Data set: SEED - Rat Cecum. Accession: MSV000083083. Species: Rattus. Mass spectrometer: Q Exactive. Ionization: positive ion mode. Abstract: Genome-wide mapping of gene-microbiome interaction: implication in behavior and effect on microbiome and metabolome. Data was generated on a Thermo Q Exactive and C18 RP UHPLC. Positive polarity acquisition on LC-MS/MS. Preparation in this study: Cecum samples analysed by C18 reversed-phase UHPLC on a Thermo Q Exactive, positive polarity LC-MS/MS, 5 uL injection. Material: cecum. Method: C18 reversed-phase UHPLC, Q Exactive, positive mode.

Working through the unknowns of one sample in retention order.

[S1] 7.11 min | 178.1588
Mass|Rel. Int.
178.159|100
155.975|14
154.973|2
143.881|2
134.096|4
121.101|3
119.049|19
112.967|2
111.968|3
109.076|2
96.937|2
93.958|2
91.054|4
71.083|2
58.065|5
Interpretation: Best ion formula, uncertain: C12H20N+.

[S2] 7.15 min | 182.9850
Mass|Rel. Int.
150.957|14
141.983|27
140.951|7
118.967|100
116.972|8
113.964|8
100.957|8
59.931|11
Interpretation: Likely inorganic or metal-containing ion. Confidence 0.80.

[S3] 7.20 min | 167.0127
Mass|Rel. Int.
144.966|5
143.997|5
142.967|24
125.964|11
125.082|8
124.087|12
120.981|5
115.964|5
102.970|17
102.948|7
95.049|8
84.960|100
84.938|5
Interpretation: Likely inorganic or metal-containing ion. Confidence 0.80.

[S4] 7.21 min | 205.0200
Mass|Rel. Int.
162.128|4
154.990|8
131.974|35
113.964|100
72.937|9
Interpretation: Likely inorganic or metal-containing ion. Confidence 0.80.

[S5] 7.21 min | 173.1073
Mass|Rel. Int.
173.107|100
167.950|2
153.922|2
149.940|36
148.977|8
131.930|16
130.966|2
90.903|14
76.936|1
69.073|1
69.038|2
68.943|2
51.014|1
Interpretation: Likely inorganic or metal-containing ion. Confidence 0.80.

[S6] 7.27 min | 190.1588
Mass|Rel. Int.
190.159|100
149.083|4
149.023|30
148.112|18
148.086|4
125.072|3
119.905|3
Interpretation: The ion is C13H20N+. A better scan would help confirm this.

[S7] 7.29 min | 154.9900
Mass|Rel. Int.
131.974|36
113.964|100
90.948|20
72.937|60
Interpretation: Likely inorganic or metal-containing ion. Confidence 0.80.

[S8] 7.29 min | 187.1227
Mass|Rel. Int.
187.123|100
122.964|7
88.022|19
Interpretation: Best ion formula, uncertain: C12H15N2+. A better scan would help confirm this.

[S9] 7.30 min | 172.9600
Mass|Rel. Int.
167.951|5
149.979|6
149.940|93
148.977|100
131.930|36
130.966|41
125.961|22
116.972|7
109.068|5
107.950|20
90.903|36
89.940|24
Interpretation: Likely inorganic or metal-containing ion. Confidence 0.80.

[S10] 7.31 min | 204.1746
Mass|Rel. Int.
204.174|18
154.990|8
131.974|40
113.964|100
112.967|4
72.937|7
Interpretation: Best ion formula, uncertain: C14H22N+. Another ion of the same compound would help confirm this. Much of the strong signal is not assigned to this ion.

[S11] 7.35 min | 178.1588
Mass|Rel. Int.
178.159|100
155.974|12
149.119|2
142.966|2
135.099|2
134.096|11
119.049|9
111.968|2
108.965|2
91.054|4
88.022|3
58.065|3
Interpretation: Best ion formula, uncertain: C12H20N+.

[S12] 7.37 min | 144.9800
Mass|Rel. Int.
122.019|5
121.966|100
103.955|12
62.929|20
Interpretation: Likely inorganic or metal-containing ion. Confidence 0.80.

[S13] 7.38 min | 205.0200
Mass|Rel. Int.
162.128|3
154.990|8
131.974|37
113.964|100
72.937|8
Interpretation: Likely inorganic or metal-containing ion. Confidence 0.80.

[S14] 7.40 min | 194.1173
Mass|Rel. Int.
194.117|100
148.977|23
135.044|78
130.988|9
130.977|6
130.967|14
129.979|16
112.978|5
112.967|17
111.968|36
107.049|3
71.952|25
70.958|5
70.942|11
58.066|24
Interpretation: Ion C11H16NO2+, likely [M]+ of C11H16NO2; structure open.

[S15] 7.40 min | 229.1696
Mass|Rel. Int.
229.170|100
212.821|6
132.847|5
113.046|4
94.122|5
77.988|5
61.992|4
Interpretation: Best ion formula, uncertain: C15H21N2+. A better scan would help confirm this.

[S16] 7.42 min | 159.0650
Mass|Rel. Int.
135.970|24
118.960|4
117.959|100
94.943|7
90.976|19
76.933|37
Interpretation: Likely inorganic or metal-containing ion. Confidence 0.80.

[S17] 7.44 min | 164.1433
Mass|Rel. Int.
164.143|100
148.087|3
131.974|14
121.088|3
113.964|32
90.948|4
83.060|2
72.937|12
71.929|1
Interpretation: Likely inorganic or metal-containing ion. Confidence 0.80.

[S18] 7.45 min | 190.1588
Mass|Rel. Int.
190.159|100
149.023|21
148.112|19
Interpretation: The ion is C13H20N+.

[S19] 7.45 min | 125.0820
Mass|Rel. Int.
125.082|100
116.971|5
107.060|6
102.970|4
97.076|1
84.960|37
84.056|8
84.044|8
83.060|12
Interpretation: Ion C5H9N4+, likely [M+H]+ of C5H8N4; structure open.

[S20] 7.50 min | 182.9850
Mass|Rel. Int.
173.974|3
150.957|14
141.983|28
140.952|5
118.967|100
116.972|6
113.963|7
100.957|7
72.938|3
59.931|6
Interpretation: Likely inorganic or metal-containing ion. Confidence 0.80.

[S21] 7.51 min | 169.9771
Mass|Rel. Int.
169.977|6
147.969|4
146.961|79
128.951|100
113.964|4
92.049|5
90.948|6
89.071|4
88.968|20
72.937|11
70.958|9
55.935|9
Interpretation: Likely inorganic or metal-containing ion. Confidence 0.80.

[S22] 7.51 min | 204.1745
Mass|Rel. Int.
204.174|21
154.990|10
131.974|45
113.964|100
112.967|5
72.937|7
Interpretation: Best ion formula, uncertain: C14H22N+. Another ion of the same compound would help confirm this. Much of the strong signal is not assigned to this ion.
